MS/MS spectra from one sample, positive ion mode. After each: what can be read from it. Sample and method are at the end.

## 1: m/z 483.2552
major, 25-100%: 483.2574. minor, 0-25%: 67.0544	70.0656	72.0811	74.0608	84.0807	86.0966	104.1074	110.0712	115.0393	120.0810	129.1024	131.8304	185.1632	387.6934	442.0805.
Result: Candidate ion formulas, none certain: C20H39N2O11+ (72% of fragment height). Small ions: 129.1024 C6H13N2O+, 120.0810 C8H10N+, 115.0393 C5H7O3+, 110.0712 C5H8N3+, 104.1074 C5H14NO+, 86.0966 C5H12N+, 84.0807 C5H10N+, 74.0608 C3H8NO+, 72.0811 C4H10N+, 70.0656 C4H8N+, 67.0544 C5H7+. Retention time: 212 s.

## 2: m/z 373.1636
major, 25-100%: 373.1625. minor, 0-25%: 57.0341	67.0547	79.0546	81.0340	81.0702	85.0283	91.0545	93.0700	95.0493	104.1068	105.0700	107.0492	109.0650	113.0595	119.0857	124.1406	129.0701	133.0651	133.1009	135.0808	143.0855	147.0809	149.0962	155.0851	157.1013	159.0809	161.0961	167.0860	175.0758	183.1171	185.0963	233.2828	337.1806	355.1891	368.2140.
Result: Small ions: 157.1013 C12H13+, 155.0851 C12H11+, 149.0962 C10H13O+, 143.0855 C11H11+, 135.0808 C9H11O+, 133.1009 C10H13+, 129.0701 C10H9+, 119.0857 C9H11+, 109.0650 C7H9O+, 107.0492 C7H7O+, 105.0700 C8H9+, 104.1068 C5H14NO+, 95.0493 C6H7O+, 93.0700 C7H9+, 91.0545 C7H7+, 85.0283 C4H5O2+, 81.0702 C6H9+, 81.0340 C5H5O+, 79.0546 C6H7+, 67.0547 C5H7+, 57.0341 C3H5O+. Retention time: 210 s.

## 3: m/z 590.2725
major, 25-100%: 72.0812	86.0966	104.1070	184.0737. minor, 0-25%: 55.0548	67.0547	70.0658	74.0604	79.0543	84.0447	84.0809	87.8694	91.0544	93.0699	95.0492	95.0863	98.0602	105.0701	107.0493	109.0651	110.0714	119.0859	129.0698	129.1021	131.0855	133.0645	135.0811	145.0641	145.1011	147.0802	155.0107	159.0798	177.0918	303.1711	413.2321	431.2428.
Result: Candidate ion formulas, none certain: C32H41NNaO8+ (94% of fragment height). Small ions: 145.1011 C11H13+, 135.0811 C9H11O+, 131.0855 C10H11+, 129.0698 C10H9+, 119.0859 C9H11+, 110.0714 C5H8N3+, 109.0651 C7H9O+, 107.0493 C7H7O+, 105.0701 C8H9+, 104.1070 C5H14NO+, 98.0602 C5H8NO+, 95.0863 C7H11+, 95.0492 C6H7O+, 93.0699 C7H9+, 91.0544 C7H7+, 86.0966 C5H12N+, 84.0809 C5H10N+, 84.0447 C4H6NO+, 79.0543 C6H7+, 74.0604 C3H8NO+, 72.0812 C4H10N+, 70.0658 C4H8N+, 67.0547 C5H7+, 55.0548 C4H7+. Retention time: 212 s.

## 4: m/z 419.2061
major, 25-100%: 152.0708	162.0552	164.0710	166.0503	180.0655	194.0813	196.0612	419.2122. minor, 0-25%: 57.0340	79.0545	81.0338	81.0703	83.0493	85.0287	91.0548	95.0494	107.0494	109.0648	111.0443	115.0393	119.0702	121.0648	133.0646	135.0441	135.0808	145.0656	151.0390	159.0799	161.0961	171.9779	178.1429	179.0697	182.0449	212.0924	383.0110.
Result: Small ions: 152.0708 C8H10NO2+, 135.0808 C9H11O+, 121.0648 C8H9O+, 119.0702 C5H11O3+, 115.0393 C5H7O3+, 111.0443 C6H7O2+, 109.0648 C7H9O+, 107.0494 C7H7O+, 95.0494 C6H7O+, 91.0548 C7H7+, 85.0287 C4H5O2+, 83.0493 C5H7O+, 81.0703 C6H9+, 81.0338 C5H5O+, 79.0545 C6H7+, 57.0340 C3H5O+. Retention time: 215 s.

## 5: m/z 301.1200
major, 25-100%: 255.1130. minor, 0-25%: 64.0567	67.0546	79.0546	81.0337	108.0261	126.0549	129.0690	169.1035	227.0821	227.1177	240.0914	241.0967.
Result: Likely formula C16H16N2O4 ([M+H]+, ion C16H17N2O4+). Estimated probability 0.80. Retention time: 211 s.
Annotated peaks: 255.1130 C15H15N2O2+ (CH2O2 lost); 241.0967 C14H13N2O2+ (C2H4O2 lost); 227.1177 C14H15N2O+ (C2H2O3 lost); 227.0821 C13H11N2O2+ (C3H6O2 lost); 126.0549 C6H8NO2+ (C10H9NO2 lost); 81.0337 C5H5O+; 79.0546 C6H7+; 67.0546 C5H7+
Structure candidates for C16H16N2O4 [M+H]+, most likely first: C=CC1=C(C)C(=CC2=C(C)C(=CCC(=O)O)C(=O)N2)NC1=O (in silico), p=0.05; C=CC1=C(C)C(=O)NC1=CC1=C(C)C(=CCC(=O)O)C(=O)N1 (in silico), p=0.05; not listed, p=0.90

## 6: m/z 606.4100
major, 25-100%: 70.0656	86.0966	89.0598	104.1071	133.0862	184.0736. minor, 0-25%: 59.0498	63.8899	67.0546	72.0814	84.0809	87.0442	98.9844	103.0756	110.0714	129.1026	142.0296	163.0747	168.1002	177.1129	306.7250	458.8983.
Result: Small ions: 133.0862 C6H13O3+, 129.1026 C6H13N2O+, 110.0714 C5H8N3+, 104.1071 C5H14NO+, 103.0756 C5H11O2+, 89.0598 C4H9O2+, 87.0442 C4H7O2+, 86.0966 C5H12N+, 84.0809 C5H10N+, 72.0814 C4H10N+, 70.0656 C4H8N+, 59.0498 C3H7O+. Retention time: 213 s.

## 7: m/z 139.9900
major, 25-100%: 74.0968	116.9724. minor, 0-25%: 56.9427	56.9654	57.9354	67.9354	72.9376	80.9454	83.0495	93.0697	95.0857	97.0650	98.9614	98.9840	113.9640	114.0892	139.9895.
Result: Reads as inorganic or metal-containing ion. Estimated probability 0.80. Retention time: 210 s.

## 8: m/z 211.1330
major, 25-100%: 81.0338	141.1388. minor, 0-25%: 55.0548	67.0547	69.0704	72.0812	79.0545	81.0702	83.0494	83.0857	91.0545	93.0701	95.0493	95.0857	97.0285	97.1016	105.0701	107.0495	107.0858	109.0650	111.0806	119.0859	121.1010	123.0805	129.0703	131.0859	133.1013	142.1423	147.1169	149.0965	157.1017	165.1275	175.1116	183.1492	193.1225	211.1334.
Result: Likely formula C12H18O3 ([M+H]+, ion C12H19O3+). Estimated probability 0.94. Retention time: 213 s.
Annotated peaks: 211.1334 precursor; 193.1225 C12H17O2+ (H2O lost); 175.1116 C12H15O+ (2 H2O lost); 157.1017 C12H13+ (3 H2O lost); 149.0965 C10H13O+ (C2H6O2 lost); 147.1169 C11H15+ (CH2O2 + H2O lost); 133.1013 C10H13+ (C2H6O3 lost); 131.0859 C10H11+ (C2H8O3 lost); 129.0703 C10H9+ (C2H10O3 lost); 123.0805 C8H11O+ (C4H8O2 lost); 119.0859 C9H11+ (C3H8O3 lost); 111.0806 C7H11O+ (C5H8O2 lost); 109.0650 C7H9O+ (C5H10O2 lost); 107.0495 C7H7O+ (C5H12O2 lost); 105.0701 C8H9+ (C4H10O3 lost); 97.1016 C7H13+ (C5H6O3 lost); 95.0857 C7H11+ (C5H8O3 lost); 95.0493 C6H7O+ (C6H12O2 lost); 93.0701 C7H9+ (C5H10O3 lost); 91.0545 C7H7+ (C5H12O3 lost); 83.0857 C6H11+ (C6H8O3 lost); 83.0494 C5H7O+ (C7H12O2 lost); 81.0702 C6H9+ (C6H10O3 lost); 81.0338 C5H5O+ (C7H14O2 lost); 79.0545 C6H7+ (C6H12O3 lost); 69.0704 C5H9+ (C7H10O3 lost); 67.0547 C5H7+ (C7H12O3 lost); 55.0548 C4H7+ (C8H12O3 lost)
Structure candidates for C12H18O3 [M+H]+, most likely first: 2-furan-octanoic acid, O=C(O)CCCCCCCc1ccco1, p=0.44; not listed, p=0.56

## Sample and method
Organism or sample type: Mus musculus
Mass spectrometer: Q Exactive
Study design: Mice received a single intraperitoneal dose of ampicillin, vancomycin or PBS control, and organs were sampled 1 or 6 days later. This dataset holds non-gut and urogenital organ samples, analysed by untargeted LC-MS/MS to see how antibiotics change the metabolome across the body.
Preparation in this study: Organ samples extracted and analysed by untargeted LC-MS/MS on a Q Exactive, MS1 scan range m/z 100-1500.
Sex: female
Material: heart
Title: ABX 3D Mouse Plates 22-28
